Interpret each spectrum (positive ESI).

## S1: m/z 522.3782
453.337(999)
181.085(800) "C10H13O3+"
487.339(792) "C30H47O5+"
271.241(413) "C20H31+"
305.246(295) "C20H33O2+"
454.338(236)
471.344(234)
109.100(232) "C8H13+"
163.076(221)
469.332(196)
Interpretation: C30H52NO6+; most likely C30H48O6 as [M+NH4]+. No structure assigned. Confidence 0.97. It comes off at 7.8 min.

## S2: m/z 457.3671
439.355(999) "C30H47O2+"
440.358(248)
457.364(232) "C30H49O3+ (precursor)"
421.343(183) "C30H45O+"
109.100(75) "C8H13+"
161.132(47)
422.348(46)
382.221(40)
217.192(37)
271.243(34)
Interpretation: Composition C30H49O3+; not identified further. A better scan would help confirm this. Confidence 0.98. It comes off at 7.5 min.

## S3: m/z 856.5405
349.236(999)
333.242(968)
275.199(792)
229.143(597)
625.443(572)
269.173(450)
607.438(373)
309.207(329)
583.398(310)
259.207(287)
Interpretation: Unassigned. It comes off at 8.0 min.

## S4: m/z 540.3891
107.084(999) "C8H11+"
93.070(995) "C7H9+"
159.116(861) "C12H15+"
135.116(770) "C10H15+"
145.100(714) "C11H13+"
109.100(690) "C8H13+"
133.103(589)
119.085(539) "C9H11+"
149.095(537) "C10H13O+"
131.088(484)
Interpretation: C30H54NO7+; most likely C30H50O7 as [M+NH4]+. No structure assigned. Confidence 0.88. It comes off at 6.4 min.

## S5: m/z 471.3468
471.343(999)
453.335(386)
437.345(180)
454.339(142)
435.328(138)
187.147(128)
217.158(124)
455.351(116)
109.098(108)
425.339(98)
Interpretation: Composition C30H47O4+; not identified further. It comes off at 8.3 min.

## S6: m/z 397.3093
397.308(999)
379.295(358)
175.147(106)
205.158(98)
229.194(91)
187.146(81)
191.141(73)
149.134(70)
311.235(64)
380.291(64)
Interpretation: Composition C27H41O2+; not identified further. It comes off at 8.4 min.

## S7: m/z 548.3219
383.221(999) "C24H31O4+"
163.075(571) "C10H11O2+"
313.179(536) "C20H25O3+"
295.169(437) "C20H23O2+"
255.138(203) "C17H19O2+"
384.226(145)
365.210(90)
267.172(87) "C19H23O+"
443.240(77) "C26H35O6+"
314.183(71)
Interpretation: Ion formula probably C30H46NO8+. Confidence 0.54. It comes off at 8.2 min.

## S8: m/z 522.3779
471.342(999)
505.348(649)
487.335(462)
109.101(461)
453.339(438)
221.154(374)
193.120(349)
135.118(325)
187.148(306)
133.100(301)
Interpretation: Ion formula probably C30H52NO6+. A better scan would help confirm this. It comes off at 7.3 min.

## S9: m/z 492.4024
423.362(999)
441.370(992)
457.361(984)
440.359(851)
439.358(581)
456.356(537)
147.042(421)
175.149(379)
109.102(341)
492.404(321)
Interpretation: Composition C30H54NO4+; not identified further. A better scan would help confirm this. It comes off at 8.1 min.

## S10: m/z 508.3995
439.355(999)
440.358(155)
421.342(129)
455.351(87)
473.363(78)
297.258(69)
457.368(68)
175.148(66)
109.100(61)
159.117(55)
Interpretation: C30H54NO5+; most likely C30H50O5 as [M+NH4]+. No structure assigned. It comes off at 8.3 min.

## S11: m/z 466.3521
85.065(999) "C5H9O+"
466.352(912) "C27H48NO5+ (precursor)"
431.315(887) "C27H43O4+"
449.326(622)
333.240(608) "C21H33O3+"
237.148(423) "C14H21O3+"
415.315(291)
229.196(231)
111.078(202)
432.315(158)
Interpretation: Ion formula probably C27H48NO5+. Confidence 0.65. It comes off at 8.2 min.

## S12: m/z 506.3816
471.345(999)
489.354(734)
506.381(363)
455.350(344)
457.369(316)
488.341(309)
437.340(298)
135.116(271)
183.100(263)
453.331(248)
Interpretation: Ion formula probably C30H52NO5+. It comes off at 7.4 min.

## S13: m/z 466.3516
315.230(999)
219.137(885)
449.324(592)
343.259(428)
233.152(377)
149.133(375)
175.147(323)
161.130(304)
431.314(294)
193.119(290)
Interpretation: Ion formula probably C27H48NO5+. Much of the strong signal is not assigned to this ion. It comes off at 7.3 min.

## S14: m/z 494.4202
425.376(999)
217.195(525) "C16H25+"
361.309(521) "C24H41O2+"
459.382(517) "C30H51O3+"
191.178(348) "C14H23+"
441.370(307) "C30H49O2+"
207.174(307) "C14H23O+"
109.101(297) "C8H13+"
343.298(266)
426.380(205)
Interpretation: C30H56NO4+; most likely C30H52O4 as [M+NH4]+. No structure assigned. Likely class: Prenol lipids. Confidence 0.99. It comes off at 7.9 min.

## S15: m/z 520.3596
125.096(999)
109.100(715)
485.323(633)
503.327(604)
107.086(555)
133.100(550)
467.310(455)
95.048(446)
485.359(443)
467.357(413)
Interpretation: Ion formula probably C30H50NO6+. A better scan would help confirm this. It comes off at 8.4 min.

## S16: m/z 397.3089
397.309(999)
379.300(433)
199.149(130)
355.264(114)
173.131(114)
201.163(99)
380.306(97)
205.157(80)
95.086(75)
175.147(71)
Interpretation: Ion formula probably C27H41O2+. A better scan would help confirm this. It comes off at 6.2 min.

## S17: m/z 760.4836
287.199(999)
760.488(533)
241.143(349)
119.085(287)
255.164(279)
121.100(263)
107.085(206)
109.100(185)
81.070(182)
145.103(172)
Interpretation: Small ions: 119.085 C9H11+, 109.100 C8H13+, 107.085 C8H11+, 81.070 C6H9+. It comes off at 7.7 min.

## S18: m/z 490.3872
455.351(999) "C30H47O3+"
473.361(747) "C30H49O4+"
437.339(698) "C30H45O2+"
397.309(405) "C27H41O2+"
439.358(362)
199.148(264)
438.345(224) "C30H46O2+•"
456.353(205)
109.101(175) "C8H13+"
329.245(153) "C22H33O2+"
Interpretation: Ion formula probably C30H52NO4+. Confidence 0.75. It comes off at 6.9 min.

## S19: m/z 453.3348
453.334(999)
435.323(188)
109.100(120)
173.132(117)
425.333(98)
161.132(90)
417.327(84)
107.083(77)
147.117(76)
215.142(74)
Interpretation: Composition C30H45O3+; not identified further. It comes off at 8.6 min.

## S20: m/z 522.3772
487.336(999)
305.246(972) "C20H33O2+"
277.159(919)
155.070(791) "C8H11O3+"
121.101(648)
469.329(593) "C30H45O4+"
181.086(540) "C10H13O3+"
109.100(518) "C8H13+"
163.076(497)
471.345(493)
Interpretation: Composition C30H52NO6+; not identified further. A better scan would help confirm this. Confidence 0.97. It comes off at 6.9 min.

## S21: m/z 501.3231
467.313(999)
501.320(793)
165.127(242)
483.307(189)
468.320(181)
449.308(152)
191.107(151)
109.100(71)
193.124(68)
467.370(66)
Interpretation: Ion formula probably C30H45O6+. A better scan would help confirm this. It comes off at 7.9 min.

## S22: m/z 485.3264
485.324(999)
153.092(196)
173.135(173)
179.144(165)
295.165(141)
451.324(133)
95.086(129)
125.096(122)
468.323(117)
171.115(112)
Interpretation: Ion formula probably C30H45O5+. It comes off at 6.8 min.

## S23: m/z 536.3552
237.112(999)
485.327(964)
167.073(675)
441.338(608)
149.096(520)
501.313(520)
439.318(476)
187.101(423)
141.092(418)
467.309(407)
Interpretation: Ion formula probably C30H50NO7+. A better scan would help confirm this. It comes off at 6.3 min.

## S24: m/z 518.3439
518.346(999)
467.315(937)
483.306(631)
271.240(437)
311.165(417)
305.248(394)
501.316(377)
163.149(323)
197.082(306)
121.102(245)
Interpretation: Ion formula probably C30H48NO6+. A better scan would help confirm this. It comes off at 7.1 min.

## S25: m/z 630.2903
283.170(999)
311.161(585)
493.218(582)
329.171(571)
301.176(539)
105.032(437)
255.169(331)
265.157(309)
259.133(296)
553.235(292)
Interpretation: Composition C33H44NO11+; not identified further. It comes off at 6.4 min.

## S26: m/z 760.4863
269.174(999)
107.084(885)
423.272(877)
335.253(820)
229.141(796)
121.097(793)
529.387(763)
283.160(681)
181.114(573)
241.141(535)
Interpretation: Ion formula probably C39H70NO13+. A better scan would help confirm this. It comes off at 8.1 min.

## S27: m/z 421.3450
421.345(999) "C30H45O+ (precursor)"
403.335(340) "C30H43+"
109.101(319) "C8H13+"
161.131(108)
243.210(98) "C18H27+"
193.160(93)
191.141(83) "C13H19O+"
173.131(65) "C13H17+"
404.346(65)
149.133(57)
Interpretation: Ion formula probably C30H45O+. This ion alone may not settle the call. Confidence 0.83. It comes off at 8.2 min.

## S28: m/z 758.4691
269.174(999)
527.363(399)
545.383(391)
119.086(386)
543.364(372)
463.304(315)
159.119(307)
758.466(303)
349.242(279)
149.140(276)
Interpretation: Ion formula probably C39H68NO13+. A better scan would help confirm this. It comes off at 7.4 min.

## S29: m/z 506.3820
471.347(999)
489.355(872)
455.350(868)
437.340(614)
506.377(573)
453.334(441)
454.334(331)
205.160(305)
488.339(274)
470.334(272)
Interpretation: Mass differences fit NH3 to 489.355. It comes off at 6.9 min.

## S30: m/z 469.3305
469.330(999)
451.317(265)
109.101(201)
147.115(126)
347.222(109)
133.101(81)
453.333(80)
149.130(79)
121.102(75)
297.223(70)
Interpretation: Composition C30H45O4+; not identified further. It comes off at 7.7 min.

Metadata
Sample origin: Euphorbia amygdaloides
Acquired on: Maxis II q-TOF
Study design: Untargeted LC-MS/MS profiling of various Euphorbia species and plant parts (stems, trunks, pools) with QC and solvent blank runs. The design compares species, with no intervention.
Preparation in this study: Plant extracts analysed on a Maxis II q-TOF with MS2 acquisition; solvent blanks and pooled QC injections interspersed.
Data set: Various plant parts
MassIVE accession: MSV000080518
